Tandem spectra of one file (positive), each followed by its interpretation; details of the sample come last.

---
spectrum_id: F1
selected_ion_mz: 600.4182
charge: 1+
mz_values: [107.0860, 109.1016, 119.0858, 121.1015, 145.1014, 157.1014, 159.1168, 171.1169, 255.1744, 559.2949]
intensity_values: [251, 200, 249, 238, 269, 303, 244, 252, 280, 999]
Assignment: By mass alone: 171.1169 C13H15+, 157.1014 C12H13+, 145.1014 C11H13+, 119.0858 C9H11+, 109.1016 C8H13+, 107.0860 C8H11+. No confident formula. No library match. tR 7.8 min.

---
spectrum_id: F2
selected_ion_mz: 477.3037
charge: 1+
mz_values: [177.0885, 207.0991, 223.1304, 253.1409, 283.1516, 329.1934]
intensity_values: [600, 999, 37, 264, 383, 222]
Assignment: No confident formula. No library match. tR 7.8 min.

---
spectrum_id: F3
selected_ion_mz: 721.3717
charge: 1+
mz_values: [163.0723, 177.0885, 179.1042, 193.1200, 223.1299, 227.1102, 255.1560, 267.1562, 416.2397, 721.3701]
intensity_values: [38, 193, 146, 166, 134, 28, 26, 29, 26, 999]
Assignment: Likely formula C43H54O8 ([M+Na]+, ion C43H54NaO8+). Another ion of the same compound would help confirm this. tR 7.8 min.
Peaks: 163.0723 = C8H12NaO2+ | 177.0885 = C9H14NaO2+ | 179.1042 = C9H16NaO2+ | 193.1200 = C10H18NaO2+ | 223.1299 = C11H20NaO3+ | 255.1560 = C12H24NaO4+ | 267.1562 = C13H24NaO4+ | 721.3701 = C43H54NaO8+ precursor

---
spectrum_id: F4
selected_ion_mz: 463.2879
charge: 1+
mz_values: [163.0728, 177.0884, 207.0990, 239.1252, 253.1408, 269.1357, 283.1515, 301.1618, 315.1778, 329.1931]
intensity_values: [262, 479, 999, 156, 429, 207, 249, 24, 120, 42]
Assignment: Best ion formula, uncertain: C19H39N6O7+. tR 7.8 min.
Peaks: 163.0728 = C6H7N6+ | 177.0884 = C7H9N6+ | 207.0990 = C8H11N6O+ | 269.1357 = C9H21N2O7+ (loss of C10H18N4) | 283.1515 = C10H23N2O7+ (loss of C9H16N4) | 315.1778 = C12H23N6O4+ (loss of C7H16O3) | 329.1931 = C13H25N6O4+ (loss of C6H14O3)

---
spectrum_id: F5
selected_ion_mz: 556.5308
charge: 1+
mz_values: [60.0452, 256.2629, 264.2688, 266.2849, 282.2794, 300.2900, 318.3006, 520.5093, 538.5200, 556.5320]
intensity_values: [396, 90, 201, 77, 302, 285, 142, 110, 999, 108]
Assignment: Likely the lipid Cer 34:0;O3 (C34H69NO4, [M+H]+). tR 7.8 min.
Peaks: 60.0452 = C2H6NO+ | 256.2629 = C16H34NO+ | 264.2688 = C18H34N+ | 266.2849 = C18H36N+ | 282.2794 = C18H36NO+ | 300.2900 = C18H38NO2+ | 318.3006 = C18H40NO3+ | 520.5093 = C34H66NO2+ (loss of 2 H2O) | 538.5200 = C34H68NO3+ (loss of H2O) | 556.5320 = C34H70NO4+ precursor

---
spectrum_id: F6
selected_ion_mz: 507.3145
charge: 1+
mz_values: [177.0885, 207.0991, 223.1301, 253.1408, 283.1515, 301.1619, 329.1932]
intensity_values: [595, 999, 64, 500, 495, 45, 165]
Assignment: No confident formula. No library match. tR 7.8 min.

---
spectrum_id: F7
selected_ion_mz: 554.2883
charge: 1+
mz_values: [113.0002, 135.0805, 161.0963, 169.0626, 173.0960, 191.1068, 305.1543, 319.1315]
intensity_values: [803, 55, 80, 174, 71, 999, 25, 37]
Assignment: Best ion formula, uncertain: C28H45NO8P+. tR 7.7 min.
Peaks: 113.0002 = CH6O4P+ | 135.0805 = C9H11O+ | 161.0963 = C11H13O+ | 169.0626 = C5H14O4P+ | 173.0960 = C12H13O+ | 191.1068 = C12H15O2+

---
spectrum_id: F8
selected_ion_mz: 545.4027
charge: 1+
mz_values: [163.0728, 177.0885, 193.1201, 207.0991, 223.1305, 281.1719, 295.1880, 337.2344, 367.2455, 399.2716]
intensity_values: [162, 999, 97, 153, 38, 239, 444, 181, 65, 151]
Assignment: Best ion formula, uncertain: C26H53N6O6+. tR 7.9 min.
Peaks: 163.0728 = C6H7N6+ | 177.0885 = C7H9N6+ | 193.1201 = C8H13N6+ | 207.0991 = C8H11N6O+ | 337.2344 = C15H33N2O6+ | 399.2716 = C18H35N6O4+ (loss of C8H18O2)

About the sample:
Species: Jeffersonia diphylla
Acquired on: Orbitrap Fusion
This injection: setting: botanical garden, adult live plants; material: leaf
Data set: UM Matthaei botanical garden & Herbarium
